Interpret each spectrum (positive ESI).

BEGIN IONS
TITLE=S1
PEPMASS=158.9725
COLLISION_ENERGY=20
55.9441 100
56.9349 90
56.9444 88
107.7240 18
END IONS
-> Reads as inorganic or metal-containing ion. Retention time: 34 s.

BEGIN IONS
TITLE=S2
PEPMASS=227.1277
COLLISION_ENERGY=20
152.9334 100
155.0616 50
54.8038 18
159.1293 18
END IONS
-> Best ion formula, uncertain: C12H19O4+. This scan alone may not settle the call. Much of the strong signal is not assigned to this ion. Retention time: 35 s.

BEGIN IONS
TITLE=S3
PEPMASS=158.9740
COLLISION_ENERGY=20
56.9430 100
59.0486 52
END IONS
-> Reads as inorganic or metal-containing ion. This scan alone may not settle the call. Retention time: 35 s.

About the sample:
Sample origin: Homo sapiens
Instrument: Bruker TIMS tof MS
Study design: Evaluates filter aided sample preparation (FASP) as a way to isolate both protein and metabolite fractions from one urine sample. Metabolite profiles of FASP filtrate and FASP residue (concentrate) are compared with untreated raw urine by LC-MS.
Run details: extract: FASP residue (concentrate); material: urine; chromatography: Reversed phase; Bruker Intensity Solo 1.8 C18-2 (2.1 × 100 mm 1.8 μm 90 Å)
Data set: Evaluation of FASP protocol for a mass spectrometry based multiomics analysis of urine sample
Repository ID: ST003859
